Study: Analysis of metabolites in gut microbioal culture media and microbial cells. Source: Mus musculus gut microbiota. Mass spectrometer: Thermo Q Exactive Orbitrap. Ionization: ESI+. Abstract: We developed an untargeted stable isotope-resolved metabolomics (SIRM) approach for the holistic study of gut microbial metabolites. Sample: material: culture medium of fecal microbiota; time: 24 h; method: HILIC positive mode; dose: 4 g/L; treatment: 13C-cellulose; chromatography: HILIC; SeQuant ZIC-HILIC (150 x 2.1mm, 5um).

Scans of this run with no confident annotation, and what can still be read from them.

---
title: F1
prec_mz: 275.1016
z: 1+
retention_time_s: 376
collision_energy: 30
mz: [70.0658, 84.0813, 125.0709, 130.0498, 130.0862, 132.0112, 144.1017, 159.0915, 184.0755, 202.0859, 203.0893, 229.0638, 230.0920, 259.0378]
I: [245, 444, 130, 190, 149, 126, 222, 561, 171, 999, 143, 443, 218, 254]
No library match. Formula candidates: C14H15N2O4+ (score 0.81, explains 60%). Top candidate: [M+H]+ of C14H14N2O4. Under C14H15N2O4+: main product ions: 202.0859 C12H12NO2+, 184.0755 C12H10NO+, 159.0915 C10H11N2+, 130.0498 C5H8NO3+, 125.0709 C6H9N2O+, 84.0813 C5H10N+, 70.0658 C4H8N+.

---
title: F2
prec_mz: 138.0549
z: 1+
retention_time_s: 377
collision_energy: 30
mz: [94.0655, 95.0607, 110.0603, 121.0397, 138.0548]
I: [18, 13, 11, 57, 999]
Composition C7H8NO2+; not identified further.

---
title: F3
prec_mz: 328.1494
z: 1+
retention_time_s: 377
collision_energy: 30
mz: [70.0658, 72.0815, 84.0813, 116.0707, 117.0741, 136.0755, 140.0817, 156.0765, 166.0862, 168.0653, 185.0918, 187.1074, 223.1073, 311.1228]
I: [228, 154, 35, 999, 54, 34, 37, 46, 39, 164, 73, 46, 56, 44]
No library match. Formula candidates: C14H22N3O6+ (score 0.89, explains 93%). Top candidate: [M+H]+ of C14H21N3O6. Under C14H22N3O6+: assigned ions: 311.1228 C14H19N2O6+, 223.1073 C11H15N2O3+, 187.1074 C8H15N2O3+, 185.0918 C8H13N2O3+, 168.0653 C8H10NO3+, 156.0765 C6H10N3O2+, 116.0707 C5H10NO2+, 72.0815 C4H10N+, 70.0658 C4H8N+.

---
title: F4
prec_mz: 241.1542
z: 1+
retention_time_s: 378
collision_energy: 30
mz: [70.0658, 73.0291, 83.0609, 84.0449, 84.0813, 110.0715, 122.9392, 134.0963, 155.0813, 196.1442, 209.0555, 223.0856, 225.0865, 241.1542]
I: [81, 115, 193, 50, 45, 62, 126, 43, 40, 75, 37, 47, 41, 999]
Ion formula probably C12H21N2O3+. The call may need more than this one scan. The spectrum may be mixed.
Annotated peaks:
- 70.0658 C4H8N+ (C8H13NO3 lost)
- 73.0291 C3H5O2+ (C9H16N2O lost)
- 83.0609 C4H7N2+ (C8H14O3 lost)
- 84.0449 C4H6NO+ (C8H15NO2 lost)
- 84.0813 C5H10N+ (C7H11NO3 lost)
- 134.0963 C9H12N+ (C3H9NO3 lost)
- 155.0813 C7H11N2O2+ (C5H10O lost)
- 241.1542 precursor

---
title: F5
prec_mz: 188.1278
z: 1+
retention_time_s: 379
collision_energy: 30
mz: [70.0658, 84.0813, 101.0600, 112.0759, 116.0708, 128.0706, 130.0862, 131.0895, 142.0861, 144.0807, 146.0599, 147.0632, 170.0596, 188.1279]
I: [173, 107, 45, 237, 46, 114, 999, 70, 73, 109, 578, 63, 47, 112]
Likely formula C9H17NO3 ([M+H]+, ion C9H18NO3+).
Annotated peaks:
- 70.0658 C4H8N+ (C5H10O3 lost)
- 84.0813 C5H10N+ (C4H8O3 lost)
- 101.0600 C5H9O2+ (C4H9NO lost)
- 112.0759 C6H10NO+ (C3H8O2 lost)
- 116.0708 C5H10NO2+ (C4H8O lost)
- 128.0706 C6H10NO2+ (C3H8O lost)
- 130.0862 C6H12NO2+ (C3H6O lost)
- 142.0861 C7H12NO2+ (C2H6O lost)
- 188.1279 precursor

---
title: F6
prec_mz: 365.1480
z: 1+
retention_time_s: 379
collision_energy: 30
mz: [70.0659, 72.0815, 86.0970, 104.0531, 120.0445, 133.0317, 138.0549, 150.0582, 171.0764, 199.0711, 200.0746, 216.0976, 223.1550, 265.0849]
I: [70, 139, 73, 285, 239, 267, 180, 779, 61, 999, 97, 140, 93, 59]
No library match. Formula: undetermined. Small ions: 171.0764 C7H11N2O3+, 86.0970 C5H12N+, 72.0815 C4H10N+, 70.0659 C4H8N+.

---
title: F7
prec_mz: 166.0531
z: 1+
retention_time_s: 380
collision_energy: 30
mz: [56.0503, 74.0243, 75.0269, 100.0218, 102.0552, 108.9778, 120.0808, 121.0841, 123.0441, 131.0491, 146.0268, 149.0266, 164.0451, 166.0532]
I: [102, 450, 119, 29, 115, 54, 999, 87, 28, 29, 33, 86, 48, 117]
Composition C5H12NO3S+; not identified further.

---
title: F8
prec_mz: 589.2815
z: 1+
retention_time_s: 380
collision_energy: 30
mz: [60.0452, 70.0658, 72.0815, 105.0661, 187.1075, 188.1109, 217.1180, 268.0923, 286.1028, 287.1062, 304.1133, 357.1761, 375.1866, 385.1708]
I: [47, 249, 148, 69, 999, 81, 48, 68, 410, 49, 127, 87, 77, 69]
Likely formula C24H40N6O11 ([M+H]+, ion C24H41N6O11+).
Annotated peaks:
- 60.0452 C2H6NO+
- 70.0658 C4H8N+
- 72.0815 C4H10N+
- 105.0661 C3H9N2O2+
- 187.1075 C8H15N2O3+
- 217.1180 C9H17N2O4+
- 268.0923 C11H14N3O5+
- 286.1028 C11H16N3O6+

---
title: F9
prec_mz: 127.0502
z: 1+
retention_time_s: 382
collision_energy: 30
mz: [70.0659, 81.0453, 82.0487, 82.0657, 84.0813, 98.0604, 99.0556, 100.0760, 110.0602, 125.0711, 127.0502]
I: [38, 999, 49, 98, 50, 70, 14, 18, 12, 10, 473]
[M+H]+ of C5H6N2O2; best candidate, uncertain: 4-imidazoleacetic acid, O=C(O)Cc1cnc[nH]1.
Possible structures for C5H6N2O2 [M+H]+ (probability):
- 4-imidazoleacetic acid, O=C(O)Cc1cnc[nH]1 0.51
- something else 0.49
Annotated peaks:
- 81.0453 C4H5N2+ (CH2O2 lost)
- 127.0502 precursor

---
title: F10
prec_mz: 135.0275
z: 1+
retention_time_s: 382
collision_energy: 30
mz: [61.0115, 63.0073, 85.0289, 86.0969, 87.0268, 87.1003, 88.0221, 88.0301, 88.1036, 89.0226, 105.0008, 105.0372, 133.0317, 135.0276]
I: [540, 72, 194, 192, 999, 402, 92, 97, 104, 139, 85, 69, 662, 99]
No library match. Formula: undetermined. Precursor loses CH2O2 to 89.0226. Small ions: 89.0226 C3H5O3+, 85.0289 C4H5O2+.

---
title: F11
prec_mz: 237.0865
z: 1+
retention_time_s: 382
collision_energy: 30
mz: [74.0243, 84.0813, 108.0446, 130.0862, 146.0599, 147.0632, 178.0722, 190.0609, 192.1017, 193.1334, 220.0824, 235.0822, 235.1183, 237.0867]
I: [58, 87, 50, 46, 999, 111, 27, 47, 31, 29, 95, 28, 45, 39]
Likely formula C11H12N2O4 ([M+H]+, ion C11H13N2O4+).
Possible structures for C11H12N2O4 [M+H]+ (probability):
- 3-(3-hydroxy-2-oxo-2,3-dihydro-1H-indol-3-yl)-alanine, NC(CC1(O)C(=O)Nc2ccccc21)C(=O)O 0.23
- O=C(O)C1CC2(O)c3ccccc3NC2(O)N1 0.04
- something else 0.73
Annotated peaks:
- 74.0243 C2H4NO2+ (C9H9NO2 lost)
- 84.0813 C5H10N+ (C6H3NO4 lost)
- 108.0446 C6H6NO+ (C5H7NO3 lost)
- 146.0599 C9H8NO+ (C2H5NO3 lost)
- 237.0867 precursor

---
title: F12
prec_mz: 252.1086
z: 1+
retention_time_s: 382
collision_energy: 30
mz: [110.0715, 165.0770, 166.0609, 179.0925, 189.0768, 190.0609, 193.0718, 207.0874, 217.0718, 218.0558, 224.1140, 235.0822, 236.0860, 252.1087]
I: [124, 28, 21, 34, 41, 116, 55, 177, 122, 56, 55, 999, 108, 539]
Likely formula C10H13N5O3 ([M+H]+, ion C10H14N5O3+).
Possible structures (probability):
- NC(=O)CC1NC(=O)C(Cc2cnc[nH]2)NC1=O as [M+H]+ (in silico) 0.20
- Asparaginyl-Histidine, NC(=O)CC(N)C(=O)NC(Cc1c[nH]cn1)C(=O)O as [M+H-H2O]+ 0.04
- something else 0.76
Annotated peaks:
- 110.0715 C5H8N3+ (C5H6N2O3 lost)
- 189.0768 C9H9N4O+ (CH5NO2 lost)
- 190.0609 C9H8N3O2+ (CH6N2O lost)
- 193.0718 C8H9N4O2+ (C2H5NO lost)
- 207.0874 C9H11N4O2+ (CH3NO lost)
- 217.0718 C10H9N4O2+ (H2O + NH3 lost)
- 224.1140 C9H14N5O2+ (CO lost)
- 235.0822 C10H11N4O3+ (NH3 lost)
- 252.1087 precursor

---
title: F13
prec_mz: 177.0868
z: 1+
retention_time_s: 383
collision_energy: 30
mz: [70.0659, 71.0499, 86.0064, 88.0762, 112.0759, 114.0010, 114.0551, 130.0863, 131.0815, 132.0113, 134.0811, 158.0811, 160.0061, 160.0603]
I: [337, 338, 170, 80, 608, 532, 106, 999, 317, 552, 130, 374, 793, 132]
Likely formula C6H12N2O4 ([M+H]+, ion C6H13N2O4+).

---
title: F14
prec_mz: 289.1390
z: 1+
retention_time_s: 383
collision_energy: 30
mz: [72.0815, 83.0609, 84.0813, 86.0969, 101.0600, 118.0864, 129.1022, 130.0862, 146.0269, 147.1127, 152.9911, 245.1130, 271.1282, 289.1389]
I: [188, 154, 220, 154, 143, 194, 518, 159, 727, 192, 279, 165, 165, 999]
Ion formula probably C12H21N2O6+. The call may need more than this one scan.
Annotated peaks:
- 72.0815 C4H10N+
- 83.0609 C4H7N2+
- 84.0813 C5H10N+
- 86.0969 C5H12N+
- 101.0600 C5H9O2+ (C7H12N2O4 lost)
- 118.0864 C5H12NO2+ (C7H9NO4 lost)
- 129.1022 C6H13N2O+ (C6H8O5 lost)
- 130.0862 C6H12NO2+ (C6H9NO4 lost)
- 147.1127 C6H15N2O2+ (C6H6O4 lost)
- 245.1130 C10H17N2O5+ (C2H4O lost)
- 271.1282 C12H19N2O5+ (H2O lost)
- 289.1389 precursor

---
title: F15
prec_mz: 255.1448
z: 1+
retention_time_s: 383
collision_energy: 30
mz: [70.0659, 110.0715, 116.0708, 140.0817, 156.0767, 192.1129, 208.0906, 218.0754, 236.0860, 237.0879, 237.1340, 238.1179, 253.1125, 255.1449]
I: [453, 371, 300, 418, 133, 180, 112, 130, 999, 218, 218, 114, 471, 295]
Ion formula probably C11H19N4O3+.
Possible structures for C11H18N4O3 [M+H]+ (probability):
- Argpyrimidine, Cc1nc(NCCCC(N)C(=O)O)nc(C)c1O 0.20
- something else 0.80
Annotated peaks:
- 70.0659 C4H8N+ (C7H11N3O3 lost)
- 110.0715 C5H8N3+ (C6H11NO3 lost)
- 116.0708 C5H10NO2+ (C6H9N3O lost)
- 140.0817 C6H10N3O+ (C5H9NO2 lost)
- 156.0767 C6H10N3O2+ (C5H9NO lost)
- 192.1129 C10H14N3O+ (CH5NO2 lost)
- 237.1340 C11H17N4O2+ (H2O lost)
- 238.1179 C11H16N3O3+ (NH3 lost)
- 255.1449 precursor

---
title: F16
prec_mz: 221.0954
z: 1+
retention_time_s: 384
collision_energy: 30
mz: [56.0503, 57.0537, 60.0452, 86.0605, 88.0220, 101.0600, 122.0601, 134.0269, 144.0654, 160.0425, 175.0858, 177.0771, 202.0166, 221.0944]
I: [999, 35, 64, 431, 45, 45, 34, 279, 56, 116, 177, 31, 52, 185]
Likely formula C8H16N2O3S ([M+H]+, ion C8H17N2O3S+).
Possible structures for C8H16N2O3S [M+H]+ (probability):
- S-(2-acetamidoethyl)-homocysteine, CC(=O)NCCSCCC(N)C(=O)O 0.22
- CC(=O)NC(CCSCCN)C(=O)O (in silico) 0.11
- something else 0.67
Annotated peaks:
- 56.0503 C3H6N+ (C5H11NO3S lost)
- 60.0452 C2H6NO+ (C6H11NO2S lost)
- 86.0605 C4H8NO+ (C4H9NO2S lost)
- 88.0220 C3H6NS+ (C5H11NO3 lost)
- 101.0600 C5H9O2+ (C3H8N2OS lost)
- 134.0269 C4H8NO2S+ (C4H9NO lost)
- 144.0654 C6H10NO3+ (C2H7NS lost)
- 160.0425 C6H10NO2S+ (C2H7NO lost)
- 221.0944 precursor

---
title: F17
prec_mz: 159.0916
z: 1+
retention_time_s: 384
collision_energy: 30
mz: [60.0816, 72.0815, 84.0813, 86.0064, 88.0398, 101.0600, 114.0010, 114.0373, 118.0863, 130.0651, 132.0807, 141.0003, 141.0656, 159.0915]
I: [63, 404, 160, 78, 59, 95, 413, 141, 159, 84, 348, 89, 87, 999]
Ion formula probably C10H11N2+.

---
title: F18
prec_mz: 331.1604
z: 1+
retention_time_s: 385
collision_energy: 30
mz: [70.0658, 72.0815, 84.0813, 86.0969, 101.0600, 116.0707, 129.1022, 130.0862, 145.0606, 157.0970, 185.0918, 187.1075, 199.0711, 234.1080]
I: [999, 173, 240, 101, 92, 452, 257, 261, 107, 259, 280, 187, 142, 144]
Likely formula C13H22N4O6 ([M+H]+, ion C13H23N4O6+).
Possible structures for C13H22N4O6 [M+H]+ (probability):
- CC(NC(=O)CNC(=O)C(CO)NC(=O)C1CCCN1)C(=O)O (in silico) 0.13
- something else 0.87
Annotated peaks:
- 70.0658 C4H8N+
- 72.0815 C4H10N+
- 84.0813 C5H10N+
- 86.0969 C5H12N+
- 101.0600 C5H9O2+
- 116.0707 C5H10NO2+
- 129.1022 C6H13N2O+
- 130.0862 C6H12NO2+
- 145.0606 C5H9N2O3+ (C8H14N2O3 lost)
- 157.0970 C7H13N2O2+ (C6H10N2O4 lost)
- 185.0918 C8H13N2O3+ (C5H10N2O3 lost)
- 187.1075 C8H15N2O3+ (C5H8N2O3 lost)
- 199.0711 C8H11N2O4+ (C5H12N2O2 lost)
- 234.1080 C8H16N3O5+ (C5H7NO lost)

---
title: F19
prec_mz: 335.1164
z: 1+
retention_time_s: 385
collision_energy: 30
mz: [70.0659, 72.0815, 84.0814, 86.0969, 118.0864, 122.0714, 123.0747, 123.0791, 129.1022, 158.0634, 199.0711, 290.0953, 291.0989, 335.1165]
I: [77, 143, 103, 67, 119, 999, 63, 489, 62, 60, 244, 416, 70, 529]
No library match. Formula candidates: C15H19N4O3S+ (score 0.36, explains 85%). Precursor loses CH3NO to 290.0953. Small ions: 122.0714 C6H8N3+, 118.0864 C5H12NO2+, 86.0969 C5H12N+, 84.0814 C5H10N+, 72.0815 C4H10N+, 70.0659 C4H8N+.

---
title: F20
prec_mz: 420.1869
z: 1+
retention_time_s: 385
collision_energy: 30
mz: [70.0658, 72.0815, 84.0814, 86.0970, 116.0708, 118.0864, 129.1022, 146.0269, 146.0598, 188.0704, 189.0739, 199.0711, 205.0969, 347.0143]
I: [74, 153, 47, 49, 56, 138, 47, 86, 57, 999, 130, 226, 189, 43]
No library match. Formula: undetermined. Small ions: 118.0864 C5H12NO2+, 116.0708 C5H10NO2+, 72.0815 C4H10N+, 70.0658 C4H8N+.

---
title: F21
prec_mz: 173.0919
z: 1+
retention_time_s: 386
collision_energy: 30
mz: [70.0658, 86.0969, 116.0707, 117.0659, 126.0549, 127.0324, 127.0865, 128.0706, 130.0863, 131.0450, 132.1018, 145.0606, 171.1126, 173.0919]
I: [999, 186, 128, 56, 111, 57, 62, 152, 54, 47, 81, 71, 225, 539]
Likely formula C7H12N2O3 ([M+H]+, ion C7H13N2O3+).
Annotated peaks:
- 70.0658 C4H8N+ (C3H5NO3 lost)
- 86.0969 C5H12N+ (C2HNO3 lost)
- 116.0707 C5H10NO2+ (C2H3NO lost)
- 117.0659 C4H9N2O2+ (C3H4O lost)
- 126.0549 C6H8NO2+ (CH5NO lost)
- 127.0865 C6H11N2O+ (CH2O2 lost)
- 128.0706 C6H10NO2+ (CH3NO lost)
- 130.0863 C6H12NO2+ (HNCO lost)
- 131.0450 C4H7N2O3+ (C3H6 lost)
- 145.0606 C5H9N2O3+ (C2H4 lost)
- 173.0919 precursor

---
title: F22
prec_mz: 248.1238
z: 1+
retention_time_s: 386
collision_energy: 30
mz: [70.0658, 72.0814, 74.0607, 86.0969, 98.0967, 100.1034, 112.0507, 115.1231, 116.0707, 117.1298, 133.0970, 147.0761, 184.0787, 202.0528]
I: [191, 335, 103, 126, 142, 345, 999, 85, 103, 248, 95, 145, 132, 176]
Ion formula probably C9H18N3O5+. This ion alone may not settle the call. The spectrum may be mixed.
Annotated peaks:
- 70.0658 C4H8N+ (C5H10N2O5 lost)
- 72.0814 C4H10N+ (C5H8N2O5 lost)
- 74.0607 C3H8NO+ (C6H10N2O4 lost)
- 86.0969 C5H12N+ (C4H6N2O5 lost)
- 98.0967 C6H12N+ (C3H6N2O5 lost)
- 112.0507 C4H6N3O+ (C5H12O4 lost)
- 115.1231 C6H15N2+ (C3H3NO5 lost)
- 116.0707 C5H10NO2+ (C4H8N2O3 lost)
- 133.0970 C5H13N2O2+ (C4H5NO3 lost)
- 147.0761 C5H11N2O3+ (C4H7NO2 lost)

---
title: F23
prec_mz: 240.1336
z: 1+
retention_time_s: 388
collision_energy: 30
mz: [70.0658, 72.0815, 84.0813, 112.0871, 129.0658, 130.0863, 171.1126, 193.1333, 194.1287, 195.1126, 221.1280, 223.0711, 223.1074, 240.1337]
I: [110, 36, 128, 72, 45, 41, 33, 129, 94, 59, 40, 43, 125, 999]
Ion formula probably C11H18N3O3+.
Annotated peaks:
- 70.0658 C4H8N+ (C7H10N2O3 lost)
- 72.0815 C4H10N+ (C7H8N2O3 lost)
- 84.0813 C5H10N+ (C6H8N2O3 lost)
- 112.0871 C5H10N3+ (C6H8O3 lost)
- 129.0658 C5H9N2O2+ (C6H9NO lost)
- 130.0863 C6H12NO2+ (C5H6N2O lost)
- 171.1126 C8H15N2O2+ (C3H3NO lost)
- 194.1287 C10H16N3O+ (CH2O2 lost)
- 195.1126 C10H15N2O2+ (CH3NO lost)
- 223.1074 C11H15N2O3+ (NH3 lost)
- 240.1337 precursor

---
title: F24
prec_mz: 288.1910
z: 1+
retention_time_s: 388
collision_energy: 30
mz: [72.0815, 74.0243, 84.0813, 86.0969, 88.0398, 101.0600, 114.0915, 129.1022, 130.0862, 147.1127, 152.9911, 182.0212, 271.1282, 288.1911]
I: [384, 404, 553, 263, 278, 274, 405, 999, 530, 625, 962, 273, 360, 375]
Likely formula C13H25N3O4 ([M+H]+, ion C13H26N3O4+). A better scan would help confirm this.
Annotated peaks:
- 72.0815 C4H10N+
- 74.0243 C2H4NO2+
- 84.0813 C5H10N+
- 86.0969 C5H12N+
- 88.0398 C3H6NO2+
- 101.0600 C5H9O2+ (C8H17N3O2 lost)
- 114.0915 C6H12NO+ (C7H14N2O3 lost)
- 129.1022 C6H13N2O+ (C7H13NO3 lost)
- 130.0862 C6H12NO2+ (C7H14N2O2 lost)
- 147.1127 C6H15N2O2+ (C7H11NO2 lost)
- 288.1911 precursor

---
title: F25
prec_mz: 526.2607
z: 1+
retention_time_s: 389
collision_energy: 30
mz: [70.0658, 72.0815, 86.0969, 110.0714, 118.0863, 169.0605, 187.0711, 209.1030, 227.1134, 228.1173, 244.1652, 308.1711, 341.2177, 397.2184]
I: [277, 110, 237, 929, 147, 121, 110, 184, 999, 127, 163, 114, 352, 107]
Tentatively CC(C)CC(NC(=O)CNC(=O)C(N)CCC(=O)O)C(=O)NC(Cc1cnc[nH]1)C(=O)NC(C)C(=O)O or a related isomer (C22H35N7O8, [M+H]+). Likely class: Polypeptides.
Possible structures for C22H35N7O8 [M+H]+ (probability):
- CC(C)CC(NC(=O)CNC(=O)C(N)CCC(=O)O)C(=O)NC(Cc1cnc[nH]1)C(=O)NC(C)C(=O)O 0.24
- CCC(C)C(NC(=O)CNC(=O)C(N)CCC(=O)O)C(=O)NC(Cc1cnc[nH]1)C(=O)NC(C)C(=O)O (in silico) 0.03
- something else 0.73
Annotated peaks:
- 70.0658 C4H8N+
- 72.0815 C4H10N+
- 86.0969 C5H12N+
- 110.0714 C5H8N3+
- 118.0863 C5H12NO2+
- 169.0605 C7H9N2O3+
- 187.0711 C7H11N2O4+
- 244.1652 C11H22N3O3+
- 397.2184 C17H29N6O5+ (C5H7NO3 lost)

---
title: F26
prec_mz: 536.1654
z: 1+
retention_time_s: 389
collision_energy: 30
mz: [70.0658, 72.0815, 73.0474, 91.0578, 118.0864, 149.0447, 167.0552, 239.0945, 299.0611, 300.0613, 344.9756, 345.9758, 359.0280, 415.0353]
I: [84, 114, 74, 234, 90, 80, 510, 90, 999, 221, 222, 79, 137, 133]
Reads as siloxane background ion.

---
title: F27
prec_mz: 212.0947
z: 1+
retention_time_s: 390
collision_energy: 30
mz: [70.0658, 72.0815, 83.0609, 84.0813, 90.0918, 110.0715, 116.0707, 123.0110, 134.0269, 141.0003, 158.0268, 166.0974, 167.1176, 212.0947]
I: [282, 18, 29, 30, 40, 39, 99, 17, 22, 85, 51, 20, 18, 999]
Ion formula probably C7H18NO4S+.
Possible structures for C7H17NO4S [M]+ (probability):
- C[N+](C)(CCO)CCCS(=O)(=O)[O-] 0.30
- something else 0.70
Annotated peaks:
- 70.0658 C4H8N+ (C3H10O4S lost)
- 72.0815 C4H10N+ (C3H8O4S lost)
- 84.0813 C5H10N+ (C2H8O4S lost)
- 90.0918 C4H12NO+ (C3H6O3S lost)
- 116.0707 C5H10NO2+ (C2H8O2S lost)
- 123.0110 C3H7O3S+ (C4H11NO lost)
- 134.0269 C4H8NO2S+ (C3H10O2 lost)
- 212.0947 precursor

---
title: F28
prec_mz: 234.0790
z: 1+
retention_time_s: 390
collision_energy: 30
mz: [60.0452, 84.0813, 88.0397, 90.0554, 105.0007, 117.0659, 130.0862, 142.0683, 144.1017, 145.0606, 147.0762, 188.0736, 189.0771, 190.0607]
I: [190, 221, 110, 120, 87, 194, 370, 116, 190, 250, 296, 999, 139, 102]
Likely formula C9H15NO4S ([M+H]+, ion C9H16NO4S+).
Annotated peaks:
- 60.0452 C2H6NO+ (C7H10O3S lost)
- 84.0813 C5H10N+ (C4H6O4S lost)
- 88.0397 C3H6NO2+ (C6H10O2S lost)
- 90.0554 C3H8NO2+ (C6H8O2S lost)
- 105.0007 C3H5O2S+ (C6H11NO2 lost)
- 130.0862 C6H12NO2+ (C3H4O2S lost)
- 142.0683 C7H12NS+ (C2H4O4 lost)
- 144.1017 C7H14NO2+ (C2H2O2S lost)
- 188.0736 C8H14NO2S+ (CH2O2 lost)

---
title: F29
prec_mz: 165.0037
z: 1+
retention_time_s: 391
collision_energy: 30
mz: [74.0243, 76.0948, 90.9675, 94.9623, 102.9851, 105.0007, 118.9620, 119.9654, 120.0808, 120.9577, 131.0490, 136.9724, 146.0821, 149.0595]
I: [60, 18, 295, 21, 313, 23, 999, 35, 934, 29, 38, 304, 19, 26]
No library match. Formula: undetermined. Precursor loses C2H4 to 136.9724, C2H6O to 118.9620.
